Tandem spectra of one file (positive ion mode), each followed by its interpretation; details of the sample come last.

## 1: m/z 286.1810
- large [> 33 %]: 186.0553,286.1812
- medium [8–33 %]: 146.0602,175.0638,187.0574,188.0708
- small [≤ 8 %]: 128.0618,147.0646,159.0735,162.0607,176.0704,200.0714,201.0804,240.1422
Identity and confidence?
C18H24NO2+; most likely C18H23NO2 as [M+H]+. No structure assigned. Likely class: Quinolines and derivatives. Estimated probability 0.79. RT 476 s.
Peaks: 146.0602 = C9H8NO+ | 176.0704 = C10H10NO2+ | 186.0553 = C11H8NO2+ | 188.0708 = C11H10NO2+ | 200.0714 = C12H10NO2+ | 286.1812 = precursor
Structure candidates for C18H23NO2 [M+H]+, most likely first: 1-hydroxy-2-(non-1-en-1-yl)quinolin-4-one, CCCCCCCC=Cc1cc(=O)c2ccccc2n1O 38% | 1-hydroxy-2-[(E)-non-2-enyl]quinolin-4-one, CCCCCCC=CCc1cc(=O)c2ccccc2n1O 6% | 4-(octylamino)naphthalene-1,2-dione, CCCCCCCCNC1=CC(=O)C(=O)c2ccccc21 3% | other 53%

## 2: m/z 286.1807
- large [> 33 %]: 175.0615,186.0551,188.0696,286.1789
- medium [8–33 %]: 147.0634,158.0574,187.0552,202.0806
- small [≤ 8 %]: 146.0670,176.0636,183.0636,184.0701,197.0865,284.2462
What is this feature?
Likely calcium adduct ion: CaC15H29NNa+. Estimated probability 0.79. RT 478 s.

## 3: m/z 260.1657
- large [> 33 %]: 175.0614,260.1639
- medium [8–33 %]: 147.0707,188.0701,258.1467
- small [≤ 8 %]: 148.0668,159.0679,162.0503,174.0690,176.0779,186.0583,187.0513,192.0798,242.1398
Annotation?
C16H22NO2+; most likely C16H21NO2 as [M+H]+. No structure assigned. Estimated probability 0.74. RT 485 s.
Peaks: 188.0701 = C11H10NO2+ | 260.1639 = precursor
Structure candidates for C16H21NO2 [M+H]+, most likely first: 2-heptyl-3-hydroxy-4(1H)-Quinolone, CCCCCCCc1nc2ccccc2c(O)c1O 24% | other 76%

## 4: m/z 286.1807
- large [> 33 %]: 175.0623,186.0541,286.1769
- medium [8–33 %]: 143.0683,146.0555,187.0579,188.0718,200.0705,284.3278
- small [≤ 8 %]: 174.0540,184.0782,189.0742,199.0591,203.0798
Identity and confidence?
Likely calcium adduct ion: CaC15H29NNa+. Estimated probability 0.79. RT 485 s.

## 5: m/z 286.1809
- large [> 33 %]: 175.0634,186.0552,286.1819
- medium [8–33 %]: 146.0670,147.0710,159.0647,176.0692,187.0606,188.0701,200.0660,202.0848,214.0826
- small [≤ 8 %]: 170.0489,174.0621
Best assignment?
Likely calcium adduct ion: CaC15H29NNa+. Estimated probability 0.79. RT 487 s.

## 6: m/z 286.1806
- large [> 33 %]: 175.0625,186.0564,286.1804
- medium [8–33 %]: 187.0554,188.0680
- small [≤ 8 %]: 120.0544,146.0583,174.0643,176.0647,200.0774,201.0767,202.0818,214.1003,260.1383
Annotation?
Likely calcium adduct ion: CaC15H29NNa+. Estimated probability 0.79. RT 495 s.

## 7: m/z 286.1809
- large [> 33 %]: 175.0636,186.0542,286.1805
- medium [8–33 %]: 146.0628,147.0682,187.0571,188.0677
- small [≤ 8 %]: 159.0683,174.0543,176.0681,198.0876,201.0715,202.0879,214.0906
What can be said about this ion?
Likely calcium adduct ion: CaC15H29NNa+. Estimated probability 0.79. RT 497 s.

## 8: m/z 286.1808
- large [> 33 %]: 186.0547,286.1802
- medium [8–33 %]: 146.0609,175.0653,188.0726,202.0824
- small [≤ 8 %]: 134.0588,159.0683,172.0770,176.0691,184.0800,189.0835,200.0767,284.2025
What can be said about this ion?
Likely calcium adduct ion: CaC15H29NNa+. Estimated probability 0.79. RT 505 s.

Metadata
Species: Pseudomonas aeruginosa
Instrument: microTOF LC
Run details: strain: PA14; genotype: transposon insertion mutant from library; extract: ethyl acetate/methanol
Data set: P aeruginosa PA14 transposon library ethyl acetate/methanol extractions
